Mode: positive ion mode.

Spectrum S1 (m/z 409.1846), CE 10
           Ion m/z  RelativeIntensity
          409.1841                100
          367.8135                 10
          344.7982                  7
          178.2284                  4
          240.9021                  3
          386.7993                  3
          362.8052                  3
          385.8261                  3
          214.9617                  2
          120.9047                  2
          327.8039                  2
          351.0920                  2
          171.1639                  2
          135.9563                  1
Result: Ion formula probably C16H34KO9+. This ion alone may not settle the call.

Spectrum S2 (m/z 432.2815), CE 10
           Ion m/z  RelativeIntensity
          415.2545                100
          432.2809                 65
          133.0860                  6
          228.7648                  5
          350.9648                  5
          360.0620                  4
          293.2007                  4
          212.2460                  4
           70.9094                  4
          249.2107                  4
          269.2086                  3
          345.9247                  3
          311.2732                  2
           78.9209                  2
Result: Likely Nonaethylene glycol, OCCOCCOCCOCCOCCOCCOCCOCCOCCO (C18H38O10, [M+NH4]+). This scan alone may not settle the call. (p = 0.70).
Structure candidates for C18H38O10 [M+NH4]+, most likely first: 0.70 Nonaethylene glycol, OCCOCCOCCOCCOCCOCCOCCOCCOCCO; 0.30 not listed

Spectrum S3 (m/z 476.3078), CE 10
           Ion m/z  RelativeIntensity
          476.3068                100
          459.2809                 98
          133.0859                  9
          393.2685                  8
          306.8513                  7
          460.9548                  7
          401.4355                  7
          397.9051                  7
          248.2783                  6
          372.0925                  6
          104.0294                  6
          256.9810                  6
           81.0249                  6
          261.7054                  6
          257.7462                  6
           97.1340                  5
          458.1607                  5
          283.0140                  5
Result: Likely decaethylene glycol, OCCOCCOCCOCCOCCOCCOCCOCCOCCOCCO (C20H42O11, [M+NH4]+). This scan alone may not settle the call. (p = 0.78).
Structure candidates for C20H42O11 [M+NH4]+, most likely first: 0.78 decaethylene glycol, OCCOCCOCCOCCOCCOCCOCCOCCOCCOCCO; 0.03 COC(COCCOCCOCCOCCOCCOCCOCCOCCO)OC; 0.19 not listed

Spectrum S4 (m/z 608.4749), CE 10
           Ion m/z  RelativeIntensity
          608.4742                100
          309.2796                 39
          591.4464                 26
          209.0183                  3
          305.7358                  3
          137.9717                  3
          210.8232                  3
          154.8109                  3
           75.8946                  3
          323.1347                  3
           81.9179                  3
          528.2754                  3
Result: Ion C32H66NO9+, likely [M+NH4]+ of C32H62O9; structure open. Class: Fatty Acyls. This scan alone may not settle the call. (p = 0.93).
Structure candidates for C32H62O9 [M+NH4]+, most likely first: 0.19 CCCCCCCCC=CCCCCCCCC(=O)OCCOCCOCCOCCOCCOCCOCCO (in silico); 0.81 not listed

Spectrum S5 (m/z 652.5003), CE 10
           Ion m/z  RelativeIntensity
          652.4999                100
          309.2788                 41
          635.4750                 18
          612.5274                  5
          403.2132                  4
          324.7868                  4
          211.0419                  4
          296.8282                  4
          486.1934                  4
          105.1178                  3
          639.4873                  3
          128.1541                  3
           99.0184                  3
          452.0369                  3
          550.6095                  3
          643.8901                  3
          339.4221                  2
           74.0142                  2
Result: Tentatively CCCCCCCCC=CCCCCCCCC(=O)OCCOCCOCCOCCOCCOCCOCCOCCO or a related isomer (C34H66O10, [M+NH4]+). This scan alone may not settle the call. (p = 0.54).
Structure candidates for C34H66O10 [M+NH4]+, most likely first: 0.54 CCCCCCCCC=CCCCCCCCC(=O)OCCOCCOCCOCCOCCOCCOCCOCCO; 0.46 not listed

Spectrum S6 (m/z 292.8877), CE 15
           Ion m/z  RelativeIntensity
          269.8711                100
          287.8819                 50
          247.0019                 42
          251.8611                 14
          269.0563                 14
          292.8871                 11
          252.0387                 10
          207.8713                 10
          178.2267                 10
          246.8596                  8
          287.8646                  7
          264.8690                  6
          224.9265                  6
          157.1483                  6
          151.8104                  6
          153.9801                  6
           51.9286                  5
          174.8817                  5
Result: Reads as inorganic or metal-containing ion. (p = 0.80).

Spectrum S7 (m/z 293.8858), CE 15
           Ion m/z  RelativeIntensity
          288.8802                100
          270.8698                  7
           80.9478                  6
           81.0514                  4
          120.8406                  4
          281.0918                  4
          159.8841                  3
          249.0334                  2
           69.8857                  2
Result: Reads as inorganic or metal-containing ion. (p = 0.80).

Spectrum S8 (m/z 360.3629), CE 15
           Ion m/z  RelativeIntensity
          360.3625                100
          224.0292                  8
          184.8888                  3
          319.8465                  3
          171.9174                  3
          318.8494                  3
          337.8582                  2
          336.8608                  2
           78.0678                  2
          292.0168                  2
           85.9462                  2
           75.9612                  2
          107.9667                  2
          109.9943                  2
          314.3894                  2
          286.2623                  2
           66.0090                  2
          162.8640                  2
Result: Ion formula probably C25H46N+.

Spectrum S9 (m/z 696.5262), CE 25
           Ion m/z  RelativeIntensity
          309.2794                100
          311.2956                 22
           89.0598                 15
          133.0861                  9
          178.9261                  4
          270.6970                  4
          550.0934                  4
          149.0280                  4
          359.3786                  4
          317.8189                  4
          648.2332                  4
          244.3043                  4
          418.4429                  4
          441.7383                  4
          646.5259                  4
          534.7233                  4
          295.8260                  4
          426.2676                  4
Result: Ion formula probably C36H74NO11+. (p = 0.57).

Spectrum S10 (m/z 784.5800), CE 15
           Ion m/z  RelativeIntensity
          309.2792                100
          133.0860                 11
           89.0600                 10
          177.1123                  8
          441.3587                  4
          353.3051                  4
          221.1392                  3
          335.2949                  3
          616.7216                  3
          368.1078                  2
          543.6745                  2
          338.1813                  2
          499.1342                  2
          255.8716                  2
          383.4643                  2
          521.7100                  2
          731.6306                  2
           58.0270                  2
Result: Assigned ions: 309.2792 C20H37O2+, 133.0860 C6H13O3+, 89.0600 C4H9O2+. Ion C40H82NO13+, likely [M+NH4]+ of C40H78O13; structure open. (p = 0.81).
Structure candidates for C40H78O13 [M+NH4]+, most likely first: 0.18 CCCCCCCCC=CCCCCCCCC(=O)OCCOCCOCCOCCOCCOCCOCCOCCOCCOCCOCCO (in silico); 0.82 not listed

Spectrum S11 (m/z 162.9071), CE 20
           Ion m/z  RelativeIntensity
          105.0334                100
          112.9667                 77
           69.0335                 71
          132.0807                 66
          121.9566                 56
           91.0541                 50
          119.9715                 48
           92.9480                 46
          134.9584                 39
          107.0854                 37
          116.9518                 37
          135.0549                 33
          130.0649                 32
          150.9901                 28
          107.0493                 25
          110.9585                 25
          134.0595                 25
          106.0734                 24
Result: Not annotated.

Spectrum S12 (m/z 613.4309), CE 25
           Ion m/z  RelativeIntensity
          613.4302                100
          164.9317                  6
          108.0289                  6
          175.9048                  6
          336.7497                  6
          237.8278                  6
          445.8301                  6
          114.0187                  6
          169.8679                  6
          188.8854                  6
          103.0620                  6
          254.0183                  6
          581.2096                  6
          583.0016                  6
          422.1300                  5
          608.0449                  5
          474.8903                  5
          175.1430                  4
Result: Ion formula C32H62NaO9+; adduct and structure open. This ion alone may not settle the call.

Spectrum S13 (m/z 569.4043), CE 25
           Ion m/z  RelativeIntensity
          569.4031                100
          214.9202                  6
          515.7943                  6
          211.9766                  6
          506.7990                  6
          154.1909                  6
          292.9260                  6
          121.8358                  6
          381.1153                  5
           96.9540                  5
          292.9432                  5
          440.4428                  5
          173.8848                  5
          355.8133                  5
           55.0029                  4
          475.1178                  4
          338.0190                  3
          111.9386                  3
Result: Ion formula C30H58NaO8+; adduct and structure open. This ion alone may not settle the call.

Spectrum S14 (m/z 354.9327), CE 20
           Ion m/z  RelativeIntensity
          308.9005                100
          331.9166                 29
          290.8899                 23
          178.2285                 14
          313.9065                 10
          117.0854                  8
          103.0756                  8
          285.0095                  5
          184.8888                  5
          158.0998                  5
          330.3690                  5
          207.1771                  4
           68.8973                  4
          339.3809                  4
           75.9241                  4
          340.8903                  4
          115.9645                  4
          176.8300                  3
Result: Reads as inorganic or metal-containing ion. (p = 0.80).

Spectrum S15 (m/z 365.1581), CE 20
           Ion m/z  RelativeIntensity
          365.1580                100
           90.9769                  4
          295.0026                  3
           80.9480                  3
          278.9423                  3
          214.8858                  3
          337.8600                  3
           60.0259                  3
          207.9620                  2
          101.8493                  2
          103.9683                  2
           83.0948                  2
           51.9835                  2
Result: Ion formula probably C14H30KO8+. This ion alone may not settle the call.

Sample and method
Species named by the depositors: Homo sapiens
Project: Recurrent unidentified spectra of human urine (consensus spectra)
